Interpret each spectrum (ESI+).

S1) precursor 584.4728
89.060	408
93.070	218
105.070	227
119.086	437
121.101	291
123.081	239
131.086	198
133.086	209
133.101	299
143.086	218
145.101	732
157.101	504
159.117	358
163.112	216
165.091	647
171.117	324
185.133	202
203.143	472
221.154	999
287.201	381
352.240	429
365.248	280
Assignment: Small ions: 171.117 C13H15+, 165.091 C10H13O2+, 163.112 C11H15O+, 159.117 C12H15+, 157.101 C12H13+, 145.101 C11H13+, 143.086 C11H11+, 133.101 C10H13+, 133.086 C6H13O3+, 131.086 C10H11+, 123.081 C8H11O+, 121.101 C9H13+, 119.086 C9H11+, 105.070 C8H9+, 93.070 C7H9+, 89.060 C4H9O2+. Elutes at 15.8 min.

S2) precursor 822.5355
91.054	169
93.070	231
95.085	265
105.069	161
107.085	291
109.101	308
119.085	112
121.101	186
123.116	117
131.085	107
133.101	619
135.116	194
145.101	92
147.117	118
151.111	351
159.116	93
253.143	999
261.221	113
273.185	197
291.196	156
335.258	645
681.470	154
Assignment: Small ions: 159.116 C12H15+, 151.111 C10H15O+, 147.117 C11H15+, 145.101 C11H13+, 135.116 C10H15+, 133.101 C10H13+, 131.085 C10H11+, 123.116 C9H15+, 121.101 C9H13+, 119.085 C9H11+, 109.101 C8H13+, 107.085 C8H11+, 105.069 C8H9+, 95.085 C7H11+, 93.070 C7H9+, 91.054 C7H7+. Elutes at 15.8 min.

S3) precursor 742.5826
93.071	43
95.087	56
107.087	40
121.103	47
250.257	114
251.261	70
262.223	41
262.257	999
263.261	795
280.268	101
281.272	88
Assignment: Best ion formula, uncertain: C42H80NO9+. A better scan would help confirm this. Some main peaks are unassigned, so the spectrum may be mixed. Elutes at 15.7 min.

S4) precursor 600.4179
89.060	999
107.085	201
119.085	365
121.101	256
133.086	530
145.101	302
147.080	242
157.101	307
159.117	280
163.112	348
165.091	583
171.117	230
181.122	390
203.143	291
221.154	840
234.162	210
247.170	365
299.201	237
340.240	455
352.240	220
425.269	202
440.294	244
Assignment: Small ions: 171.117 C13H15+, 165.091 C10H13O2+, 163.112 C11H15O+, 159.117 C12H15+, 157.101 C12H13+, 145.101 C11H13+, 133.086 C6H13O3+, 121.101 C9H13+, 119.085 C9H11+, 107.085 C8H11+, 89.060 C4H9O2+. Elutes at 15.7 min.

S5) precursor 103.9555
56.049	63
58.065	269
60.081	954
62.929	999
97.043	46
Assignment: No annotation. Elutes at 15.9 min.

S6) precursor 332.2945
67.054	153	C5H7+
69.070	62	C5H9+
70.065	137	C4H8N+
72.081	378	C4H10N+
79.054	187	C6H7+
81.033	53	C5H5O+
81.070	154	C6H9+
93.070	151	C7H9+
95.085	134	C7H11+
98.060	999	C5H8NO+
107.085	111	C8H11+
109.101	47	C8H13+
121.101	165	C9H13+
124.076	60	C7H10NO+
126.091	211	C7H12NO+
135.117	70	C10H15+
140.107	50	C8H14NO+
152.107	41	C9H14NO+
178.123	57	C11H16NO+
332.295	241	C22H38NO+ precursor
Assignment: Ion C22H38NO+, likely [M+H]+ of C22H37NO; structure open. (p = 0.94). Elutes at 15.7 min.

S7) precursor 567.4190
81.070	519	C6H9+
93.070	652	C7H9+
95.085	515	C7H11+
105.070	637	C8H9+
107.085	456	C8H11+
109.101	484	C8H13+
119.086	966	C9H11+
121.101	999	C9H13+
133.101	694	C10H13+
135.117	382	C10H15+
145.101	965	C11H13+
147.081	294	C10H11O+
147.117	485	C11H15+
157.101	499	C12H13+
159.117	444	C12H15+
165.091	888	C10H13O2+
171.117	340	C13H15+
173.133	295	C13H17+
203.143	407	C14H19O+
221.154	869	C14H21O2+
283.284	369
311.315	332
Assignment: Ion C40H55O2+, likely [M+H]+ of C40H54O2; structure open. (p = 0.80). Elutes at 15.8 min.
Candidates for C40H54O2 [M+H]+, with the chance of each: Diatoxanthin, CC(C#CC1=C(C)CC(O)CC1(C)C)=CC=CC(C)=CC=CC=C(C)C=CC=C(C)C=CC1=C(C)CC(O)CC1(C)C: 0.07; CC(C#CC1=C(C)CCCC1(C)C)=CC=CC(C)=CC=CC=C(C)C=CC=C(C)C=CC12OC(CC1(C)C)CC2(C)O (in silico): 0.03; none of these: 0.90

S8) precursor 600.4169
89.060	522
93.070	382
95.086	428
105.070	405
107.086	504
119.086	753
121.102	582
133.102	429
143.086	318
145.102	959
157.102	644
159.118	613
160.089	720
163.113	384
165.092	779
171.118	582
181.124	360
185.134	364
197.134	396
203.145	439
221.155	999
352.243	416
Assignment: Small ions: 107.086 C8H11+, 105.070 C8H9+, 95.086 C7H11+, 93.070 C7H9+, 89.060 C4H9O2+. Elutes at 15.7 min.

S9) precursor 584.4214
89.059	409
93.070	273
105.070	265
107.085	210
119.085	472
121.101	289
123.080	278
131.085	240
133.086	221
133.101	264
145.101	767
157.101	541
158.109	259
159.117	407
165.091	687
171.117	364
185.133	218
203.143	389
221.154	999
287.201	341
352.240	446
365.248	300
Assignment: Small ions: 171.117 C13H15+, 159.117 C12H15+, 157.101 C12H13+, 145.101 C11H13+, 133.101 C10H13+, 133.086 C6H13O3+, 131.085 C10H11+, 123.080 C8H11O+, 121.101 C9H13+, 119.085 C9H11+, 107.085 C8H11+, 105.070 C8H9+, 93.070 C7H9+, 89.059 C4H9O2+. Elutes at 15.8 min.

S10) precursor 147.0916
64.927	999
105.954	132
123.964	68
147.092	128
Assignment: Best ion formula, uncertain: C9H11N2+. This spectrum alone may not be enough to confirm it. Some main peaks are unassigned, so the spectrum may be mixed. Elutes at 15.9 min.

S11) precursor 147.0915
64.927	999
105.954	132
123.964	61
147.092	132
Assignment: Best ion formula, uncertain: C9H11N2+. This spectrum alone may not be enough to confirm it. Some main peaks are unassigned, so the spectrum may be mixed. Elutes at 15.8 min.

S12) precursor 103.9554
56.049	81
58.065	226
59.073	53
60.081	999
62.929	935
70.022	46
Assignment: No annotation. Elutes at 15.9 min.

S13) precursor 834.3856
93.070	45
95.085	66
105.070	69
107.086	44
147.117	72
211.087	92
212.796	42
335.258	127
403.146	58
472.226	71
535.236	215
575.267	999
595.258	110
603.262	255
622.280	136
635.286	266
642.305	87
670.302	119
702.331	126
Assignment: Small ions: 147.117 C11H15+, 105.070 C8H9+, 95.085 C7H11+. Elutes at 15.8 min.

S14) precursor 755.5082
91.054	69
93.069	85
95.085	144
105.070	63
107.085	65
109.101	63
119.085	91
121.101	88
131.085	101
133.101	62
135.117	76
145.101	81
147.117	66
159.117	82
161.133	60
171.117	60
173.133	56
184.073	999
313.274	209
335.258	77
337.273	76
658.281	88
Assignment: Small ions: 171.117 C13H15+, 161.133 C12H17+, 159.117 C12H15+, 147.117 C11H15+, 145.101 C11H13+, 135.117 C10H15+, 133.101 C10H13+, 131.085 C10H11+, 121.101 C9H13+, 119.085 C9H11+, 109.101 C8H13+, 107.085 C8H11+, 105.070 C8H9+, 95.085 C7H11+, 93.069 C7H9+, 91.054 C7H7+. Ranked ion formulas (unconfirmed): C38H76O12P+, score 0.33; C45H71O9+, score 0.12; C43H72NaO9+, score 0.11. Elutes at 15.8 min.

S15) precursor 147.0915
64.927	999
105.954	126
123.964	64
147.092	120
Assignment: Best ion formula, uncertain: C9H11N2+. This spectrum alone may not be enough to confirm it. Some main peaks are unassigned, so the spectrum may be mixed. Elutes at 15.7 min.

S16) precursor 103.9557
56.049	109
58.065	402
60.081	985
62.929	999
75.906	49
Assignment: Not annotated. Elutes at 15.7 min.

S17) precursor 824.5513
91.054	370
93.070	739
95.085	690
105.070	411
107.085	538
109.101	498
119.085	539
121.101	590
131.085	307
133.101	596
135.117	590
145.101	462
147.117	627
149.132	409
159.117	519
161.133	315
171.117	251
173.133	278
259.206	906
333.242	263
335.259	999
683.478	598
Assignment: Small ions: 173.133 C13H17+, 161.133 C12H17+, 159.117 C12H15+, 149.132 C11H17+, 147.117 C11H15+, 145.101 C11H13+, 135.117 C10H15+, 133.101 C10H13+, 131.085 C10H11+, 121.101 C9H13+, 119.085 C9H11+, 109.101 C8H13+, 107.085 C8H11+, 105.070 C8H9+, 95.085 C7H11+, 93.070 C7H9+, 91.054 C7H7+. Elutes at 15.7 min.

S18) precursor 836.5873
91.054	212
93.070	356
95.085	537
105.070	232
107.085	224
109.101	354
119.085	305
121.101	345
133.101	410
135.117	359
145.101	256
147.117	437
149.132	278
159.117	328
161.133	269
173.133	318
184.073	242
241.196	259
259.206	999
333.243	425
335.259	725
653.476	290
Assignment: Small ions: 173.133 C13H17+, 161.133 C12H17+, 159.117 C12H15+, 149.132 C11H17+, 147.117 C11H15+, 145.101 C11H13+, 135.117 C10H15+, 133.101 C10H13+, 121.101 C9H13+, 119.085 C9H11+, 109.101 C8H13+, 107.085 C8H11+, 105.070 C8H9+, 95.085 C7H11+, 93.070 C7H9+, 91.054 C7H7+. Elutes at 15.8 min.

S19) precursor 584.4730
81.070	274	C6H9+
89.060	991	C4H9O2+
93.070	330	C7H9+
105.070	312	C8H9+
119.085	588	C9H11+
121.101	392	C9H13+
133.086	485	C6H13O3+
133.101	362	C10H13+
143.086	272	C11H11+
145.101	816	C11H13+
147.117	256	C11H15+
157.101	566	C12H13+
159.117	420	C12H15+
165.091	699	C10H13O2+
171.117	337	C13H15+
173.133	257	C13H17+
185.133	298	C14H17+
197.133	268	C15H17+
203.143	389	C14H19O+
221.154	999	C14H21O2+
287.201	348
352.240	432
Assignment: Best ion formula, uncertain: C30H66NO9+. This spectrum alone may not be enough to confirm it. (p = 0.57). Elutes at 15.8 min.
Candidates for C30H62O9 [M+NH4]+, with the chance of each: CCCCCCCCCCCCCCOCCOCCOCCOCCOCCOCCOCCOCCO: 0.19; none of these: 0.81

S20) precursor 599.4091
81.069	158	C6H9+
85.064	121	C5H9O+
93.069	151	C7H9+
95.085	139	C7H11+
105.069	177	C8H9+
107.085	178	C8H11+
109.101	136	C8H13+
119.085	240	C9H11+
121.101	242	C9H13+
131.085	100	C10H11+
133.101	215	C10H13+
145.101	254	C11H13+
147.117	137	C11H15+
157.101	156	C12H13+
159.116	136	C12H15+
165.091	180	C10H13O2+
171.116	111	C13H15+
173.132	103	C13H17+
203.143	97	C14H19O+
221.153	217	C14H21O2+
439.213	149
539.265	999
Assignment: The ion is C40H55O4+. Likely class: Prenol lipids. (p = 0.94). Elutes at 15.9 min.

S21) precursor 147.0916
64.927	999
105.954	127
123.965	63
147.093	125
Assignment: Best ion formula, uncertain: C9H11N2+. This spectrum alone may not be enough to confirm it. Some main peaks are unassigned, so the spectrum may be mixed. Elutes at 15.7 min.

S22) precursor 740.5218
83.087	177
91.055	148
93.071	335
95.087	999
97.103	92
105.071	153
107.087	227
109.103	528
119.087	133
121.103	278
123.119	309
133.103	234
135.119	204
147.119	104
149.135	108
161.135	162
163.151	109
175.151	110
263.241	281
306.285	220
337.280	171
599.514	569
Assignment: The ion is C41H75NO8P+. Elutes at 15.7 min.

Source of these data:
Species: Piper
MS platform: Orbitrap ID-X
Preparation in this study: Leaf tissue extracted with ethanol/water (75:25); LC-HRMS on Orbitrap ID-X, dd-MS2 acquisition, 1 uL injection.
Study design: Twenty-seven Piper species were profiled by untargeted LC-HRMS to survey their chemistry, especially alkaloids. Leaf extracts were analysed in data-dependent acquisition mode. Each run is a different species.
Extract: ethanol/water 75:25
Material: leaf
Method: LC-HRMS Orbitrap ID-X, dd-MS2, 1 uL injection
Data set: Piper Plants LC-HRMS Screening
